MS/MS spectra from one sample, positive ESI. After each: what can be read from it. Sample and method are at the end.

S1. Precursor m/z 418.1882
1. 105.071	59% (C8H9+)
2. 107.089	30%
3. 117.074	42%
4. 119.089	29%
5. 121.102	28% (C9H13+)
6. 126.019	100% (C5H4NO3+)
7. 129.068	37%
8. 131.037	14%
9. 131.083	26%
10. 133.099	16%
11. 135.081	41% (C9H11O+)
12. 141.070	39% (C11H9+)
13. 141.954	17%
14. 144.094	19%
15. 152.029	21%
16. 153.069	27% (C12H9+)
17. 154.075	56%
18. 155.087	32% (C12H11+)
19. 157.101	14% (C12H13+)
20. 165.071	16% (C13H9+)
21. 166.083	26%
22. 168.094	33%
23. 171.110	20%
24. 176.074	15%
25. 183.098	31%
26. 188.154	15%
27. 197.128	16%
28. 207.096	14%
29. 210.138	24%
30. 216.056	14%
31. 217.054	15%
32. 237.117	15%
33. 262.136	23%
34. 285.107	20%
35. 375.145	16% (C20H23O7+ loss of C2H5N)
36. 402.148	41%
ID: Best ion formula, uncertain: C22H28NO7+. RT 16.6 min.
Ranked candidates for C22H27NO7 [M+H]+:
Tirandamycin A, CC(C=CC(O)=C1C(=O)CNC1=O)=CC(C)C1OC2(C)OC(C(=O)C3OC32C)C1C: 16%
Fusarin PM1, CC=C(C=C(C)C=C(C)C=CC=C(C)C(=O)C12OC1C(O)(CCO)N=C2O)C(=O)O: 5%
something else: 79%

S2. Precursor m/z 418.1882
1. 100.040	11% (C4H6NO2+)
2. 105.068	39%
3. 107.084	18% (C8H11+)
4. 109.066	16% (C7H9O+)
5. 111.040	15%
6. 115.055	18% (C9H7+)
7. 117.071	22% (C9H9+)
8. 119.088	11%
9. 121.068	14%
10. 126.018	100% (C5H4NO3+)
11. 127.054	10% (C10H7+)
12. 128.062	10%
13. 129.069	20% (C10H9+)
14. 133.059	15%
15. 133.099	11%
16. 135.080	13% (C9H11O+)
17. 140.070	11% (C7H10NO2+)
18. 141.065	15%
19. 142.080	18%
20. 143.084	14%
21. 144.095	12%
22. 145.107	14%
23. 155.084	12% (C12H11+)
24. 156.091	37%
25. 163.077	11%
26. 165.069	21% (C13H9+)
27. 167.086	32% (C13H11+)
28. 169.102	11% (C13H13+)
29. 177.085	19%
30. 183.086	11% (C6H15O6+)
31. 191.080	11%
32. 192.061	10%
33. 193.095	12%
34. 196.085	15%
35. 211.113	10% (C15H15O+)
36. 229.127	13%
ID: Best ion formula, uncertain: C22H28NO7+. RT 16.7 min.
Ranked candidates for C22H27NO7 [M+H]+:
Tirandamycin A, CC(C=CC(O)=C1C(=O)CNC1=O)=CC(C)C1OC2(C)OC(C(=O)C3OC32C)C1C: 29%
something else: 71%

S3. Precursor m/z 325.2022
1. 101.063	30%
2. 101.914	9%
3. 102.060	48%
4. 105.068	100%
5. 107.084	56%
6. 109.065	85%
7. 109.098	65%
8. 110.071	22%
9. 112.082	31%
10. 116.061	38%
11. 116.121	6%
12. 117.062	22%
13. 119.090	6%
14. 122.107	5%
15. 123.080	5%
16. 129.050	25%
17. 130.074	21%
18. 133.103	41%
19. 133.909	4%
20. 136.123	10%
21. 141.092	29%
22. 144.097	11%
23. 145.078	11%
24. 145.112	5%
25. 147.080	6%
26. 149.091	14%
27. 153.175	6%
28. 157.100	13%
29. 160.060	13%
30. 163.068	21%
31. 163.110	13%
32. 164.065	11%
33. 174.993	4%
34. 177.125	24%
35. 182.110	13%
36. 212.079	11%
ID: Best ion formula, uncertain: C18H29O5+. Some main peaks are unassigned, so the spectrum may be mixed. RT 16.9 min.

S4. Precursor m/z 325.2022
1. 101.060	55% (C5H9O2+)
2. 102.064	10%
3. 103.056	12%
4. 105.069	59% (C8H9+)
5. 106.081	7%
6. 107.087	42%
7. 109.064	100% (C7H9O+)
8. 111.080	84% (C7H11O+)
9. 116.062	11%
10. 117.066	13%
11. 119.084	8% (C9H11+)
12. 120.087	11%
13. 121.100	17% (C9H13+)
14. 122.075	9%
15. 123.082	8%
16. 125.009	9%
17. 128.069	11%
18. 129.068	35%
19. 131.087	33%
20. 133.098	20%
21. 136.091	7%
22. 137.093	18%
23. 139.113	9% (C9H15O+ loss of C9H14O4)
24. 141.088	10%
25. 143.081	10%
26. 144.094	38%
27. 145.103	8%
28. 149.094	41%
29. 155.090	12%
30. 158.071	8%
31. 159.117	19% (C12H15+ loss of C6H14O5)
32. 160.117	11%
33. 163.104	11%
34. 177.135	9%
35. 197.125	12%
36. 217.162	10%
ID: Best ion formula, uncertain: C18H29O5+. RT 17.0 min.

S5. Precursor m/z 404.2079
1. 100.037	24%
2. 105.070	29% (C8H9+)
3. 107.085	24% (C8H11+)
4. 108.088	6%
5. 109.064	18% (C7H9O+)
6. 109.105	11%
7. 110.070	11%
8. 111.080	14% (C7H11O+)
9. 112.039	7% (C5H6NO2+)
10. 118.075	6%
11. 119.084	15% (C9H11+)
12. 122.103	14%
13. 123.081	11% (C8H11O+)
14. 126.019	100% (C5H4NO3+)
15. 127.019	6%
16. 128.062	23%
17. 129.072	7%
18. 133.103	15% (C10H13+)
19. 135.078	12%
20. 141.070	6% (C11H9+)
21. 142.073	15%
22. 144.097	6%
23. 145.101	11% (C11H13+)
24. 152.081	11%
25. 155.091	6%
26. 156.091	10%
27. 157.098	12%
28. 159.100	10% (C8H15O3+)
29. 161.137	7%
30. 165.079	11%
31. 178.962	8%
32. 197.099	13%
33. 204.095	7%
34. 214.083	12%
35. 216.104	7%
36. 244.136	6%
ID: Best ion formula, uncertain: C22H30NO6+. RT 17.5 min.

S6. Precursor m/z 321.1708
1. 104.057	15%
2. 105.071	100% (C8H9+)
3. 107.050	39% (C7H7O+)
4. 109.061	27%
5. 115.054	65% (C9H7+)
6. 116.061	52%
7. 117.071	23% (C9H9+)
8. 119.086	29% (C9H11+)
9. 121.064	34% (C8H9O+)
10. 125.057	16%
11. 127.058	15%
12. 128.062	37%
13. 129.068	76% (C10H9+ loss of C8H16O5)
14. 131.087	18% (C10H11+ loss of C8H14O5)
15. 133.097	32%
16. 135.084	17%
17. 140.061	16%
18. 141.069	76% (C11H9+ loss of C7H16O5)
19. 142.073	38%
20. 143.081	25%
21. 145.102	55% (C11H13+ loss of C7H12O5)
22. 149.088	17%
23. 151.080	16%
24. 152.073	21%
25. 153.069	24% (C12H9+ loss of C6H16O5)
26. 156.095	36%
27. 157.102	14% (C12H13+ loss of C6H12O5)
28. 161.097	18% (C11H13O+ loss of C7H12O4)
29. 165.068	18%
30. 167.085	45% (C13H11+ loss of C5H14O5)
31. 170.104	15%
32. 171.081	23% (C12H11O+ loss of C6H14O4)
33. 182.103	14%
34. 192.088	23%
35. 203.078	15%
36. 225.129	16% (C16H17O+ loss of C2H8O4)
ID: Best ion formula, uncertain: C18H25O5+. RT 17.5 min.

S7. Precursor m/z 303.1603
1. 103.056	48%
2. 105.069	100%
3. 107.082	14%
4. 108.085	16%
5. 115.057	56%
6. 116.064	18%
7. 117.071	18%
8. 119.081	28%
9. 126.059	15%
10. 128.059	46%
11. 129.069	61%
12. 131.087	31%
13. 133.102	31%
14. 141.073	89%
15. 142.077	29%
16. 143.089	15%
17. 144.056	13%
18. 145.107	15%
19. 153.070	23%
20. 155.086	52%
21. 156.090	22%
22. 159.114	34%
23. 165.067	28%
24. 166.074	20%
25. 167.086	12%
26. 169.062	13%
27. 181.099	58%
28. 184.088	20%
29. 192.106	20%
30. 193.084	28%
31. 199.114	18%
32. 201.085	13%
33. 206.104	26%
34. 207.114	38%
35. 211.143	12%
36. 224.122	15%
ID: Best ion formula, uncertain: C18H23O4+. This scan alone may not settle the call. Some main peaks are unassigned, so the spectrum may be mixed. RT 17.6 min.

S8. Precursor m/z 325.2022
1. 101.059	14% (C5H9O2+)
2. 103.055	9% (C8H7+)
3. 105.071	38% (C8H9+)
4. 106.079	4%
5. 107.087	15% (C8H11+)
6. 108.057	4%
7. 108.087	7%
8. 109.065	100% (C7H9O+)
9. 110.070	14%
10. 111.076	15%
11. 116.057	4%
12. 119.084	13% (C9H11+)
13. 120.086	4%
14. 121.099	13%
15. 122.069	3%
16. 123.080	20% (C8H11O+)
17. 125.095	4%
18. 127.062	3%
19. 129.071	9% (C10H9+ loss of C8H20O5)
20. 131.091	4%
21. 133.101	4%
22. 135.083	5%
23. 137.095	17% (C9H13O+ loss of C9H16O4)
24. 139.108	6%
25. 143.084	7% (C11H11+ loss of C7H18O5)
26. 144.093	6%
27. 149.095	22% (C10H13O+ loss of C8H16O4)
28. 150.098	5%
29. 153.085	6%
30. 158.100	8%
31. 159.115	9%
32. 168.997	4%
33. 169.085	3%
34. 177.127	5% (C12H17O+ loss of C6H12O4)
35. 189.124	4%
36. 247.149	4%
ID: Best ion formula, uncertain: C18H29O5+. RT 17.7 min.

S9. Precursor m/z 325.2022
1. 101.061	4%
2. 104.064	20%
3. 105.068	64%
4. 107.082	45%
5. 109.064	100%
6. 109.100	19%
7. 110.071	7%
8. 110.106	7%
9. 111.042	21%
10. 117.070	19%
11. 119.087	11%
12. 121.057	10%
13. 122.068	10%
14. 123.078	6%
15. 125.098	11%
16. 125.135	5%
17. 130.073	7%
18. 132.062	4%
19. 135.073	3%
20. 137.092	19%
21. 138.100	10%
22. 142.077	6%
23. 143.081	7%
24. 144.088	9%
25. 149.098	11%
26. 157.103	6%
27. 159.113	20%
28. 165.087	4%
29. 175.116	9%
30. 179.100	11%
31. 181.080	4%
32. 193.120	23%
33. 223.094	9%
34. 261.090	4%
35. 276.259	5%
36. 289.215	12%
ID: Best ion formula, uncertain: C18H29O5+. Some main peaks are unassigned, so the spectrum may be mixed. RT 17.8 min.

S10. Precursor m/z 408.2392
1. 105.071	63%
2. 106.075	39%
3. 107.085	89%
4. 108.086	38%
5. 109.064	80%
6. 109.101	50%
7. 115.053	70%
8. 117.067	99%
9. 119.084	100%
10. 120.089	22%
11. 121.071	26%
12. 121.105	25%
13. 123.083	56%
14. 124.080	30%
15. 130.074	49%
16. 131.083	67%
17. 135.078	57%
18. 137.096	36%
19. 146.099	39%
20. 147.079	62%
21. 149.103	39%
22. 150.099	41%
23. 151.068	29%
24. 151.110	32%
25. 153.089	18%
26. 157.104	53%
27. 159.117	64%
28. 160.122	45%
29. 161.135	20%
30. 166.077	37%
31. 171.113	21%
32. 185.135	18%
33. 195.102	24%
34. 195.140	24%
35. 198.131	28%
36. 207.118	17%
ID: Best ion formula, uncertain: C22H34NO6+. This scan alone may not settle the call. Some main peaks are unassigned, so the spectrum may be mixed. RT 17.9 min.

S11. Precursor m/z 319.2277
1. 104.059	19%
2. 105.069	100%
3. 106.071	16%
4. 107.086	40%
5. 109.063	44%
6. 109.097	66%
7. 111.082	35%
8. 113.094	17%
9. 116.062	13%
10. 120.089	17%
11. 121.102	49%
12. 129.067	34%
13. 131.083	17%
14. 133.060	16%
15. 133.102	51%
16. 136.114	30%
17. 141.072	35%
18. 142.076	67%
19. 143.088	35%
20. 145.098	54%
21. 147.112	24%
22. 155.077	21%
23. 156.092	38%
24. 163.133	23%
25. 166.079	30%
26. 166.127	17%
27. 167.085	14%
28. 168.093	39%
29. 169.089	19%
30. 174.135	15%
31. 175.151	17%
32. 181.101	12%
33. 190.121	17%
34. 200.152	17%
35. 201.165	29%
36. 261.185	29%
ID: Composition C20H31O3+; not identified further. Some main peaks are unassigned, so the spectrum may be mixed. RT 18.0 min.

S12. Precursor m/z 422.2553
1. 103.057	23%
2. 103.987	17%
3. 105.070	54% (C8H9+)
4. 107.086	100% (C8H11+)
5. 109.065	57% (C7H9O+)
6. 119.086	37% (C9H11+)
7. 121.986	15%
8. 123.122	27%
9. 129.072	23%
10. 130.079	16%
11. 131.090	21%
12. 133.101	76% (C10H13+)
13. 137.095	35% (C9H13O+)
14. 142.047	14%
15. 147.114	14%
16. 148.091	12%
17. 149.097	52% (C10H13O+)
18. 151.106	15%
19. 152.109	18%
20. 154.976	43%
21. 156.102	16% (C8H14NO2+)
22. 157.106	10%
23. 163.111	37% (C11H15O+)
24. 174.100	19%
25. 177.091	38% (C11H13O2+)
26. 177.126	16% (C12H17O+)
27. 187.103	16%
28. 188.090	35%
29. 189.130	11%
30. 201.124	26%
31. 204.115	19%
32. 225.071	19%
33. 236.132	11%
34. 248.126	33% (C14H18NO3+ loss of C9H18O3)
35. 299.169	10%
36. 383.165	10%
ID: Best ion formula, uncertain: C23H36NO6+. RT 18.5 min.

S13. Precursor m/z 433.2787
1. 123.067	3%
2. 177.088	100%
3. 178.089	13%
4. 193.119	5%
5. 207.098	12%
6. 209.111	2%
7. 253.138	4% (C9H21N2O6+ loss of C9H16N4)
8. 329.191	2%
ID: Best ion formula, uncertain: C18H37N6O6+. RT 19.0 min.
Ranked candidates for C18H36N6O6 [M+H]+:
CC(C)OCN(CO)c1nc(N(CO)COC(C)C)nc(N(CO)COC(C)C)n1: 6%
CCC(CN(COC)c1nc(N(COC)COC)nc(N(COC)COC)n1)OC: 4%
something else: 90%

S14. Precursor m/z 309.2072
1. 105.069	100% (C8H9+)
2. 107.043	20%
3. 107.086	21% (C8H11+)
4. 108.088	8%
5. 109.064	47% (C7H9O+)
6. 109.105	8%
7. 111.076	3%
8. 112.049	15%
9. 117.070	8% (C9H9+ loss of C9H20O4)
10. 119.084	44% (C9H11+ loss of C9H18O4)
11. 121.102	41% (C9H13+ loss of C9H16O4)
12. 121.133	8%
13. 123.078	18%
14. 128.059	20%
15. 128.091	3%
16. 129.072	23%
17. 130.080	6%
18. 133.100	7% (C10H13+ loss of C8H16O4)
19. 135.085	7%
20. 135.115	4%
21. 137.098	6%
22. 137.136	10%
23. 141.070	23% (C11H9+ loss of C7H20O4)
24. 141.128	3%
25. 147.120	24%
26. 149.092	4%
27. 160.123	23%
28. 161.099	13%
29. 178.102	9%
30. 185.126	16%
31. 214.173	4%
32. 232.139	5%
33. 234.772	2%
34. 263.199	5% (C17H27O2+ loss of CH2O2)
35. 295.288	3%
36. 299.848	2%
ID: Best ion formula, uncertain: C18H29O4+. RT 19.3 min.

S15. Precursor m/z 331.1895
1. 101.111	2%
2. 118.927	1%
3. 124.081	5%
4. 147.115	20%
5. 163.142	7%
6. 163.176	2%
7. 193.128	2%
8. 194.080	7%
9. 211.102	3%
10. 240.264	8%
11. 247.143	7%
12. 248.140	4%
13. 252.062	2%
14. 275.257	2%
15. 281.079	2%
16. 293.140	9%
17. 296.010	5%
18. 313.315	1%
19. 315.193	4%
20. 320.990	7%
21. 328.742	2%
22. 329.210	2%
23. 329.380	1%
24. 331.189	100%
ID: Best ion formula, uncertain: C18H28NaO4+. This ion alone may not settle the call. RT 20.0 min.

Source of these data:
Sample origin: Salinispora
Mass spectrometer: 6520 Quadrupole Time-of-Flight LC/MS
Study design: Salinispora strains were analysed by LC-MS and molecular networking combined with pattern-based genome mining to link biosynthetic gene clusters to their products.
Dataset: Molecular networking and pattern-based genome mining improves discovery of biosynthetic gene clusters and their products from Salinispora
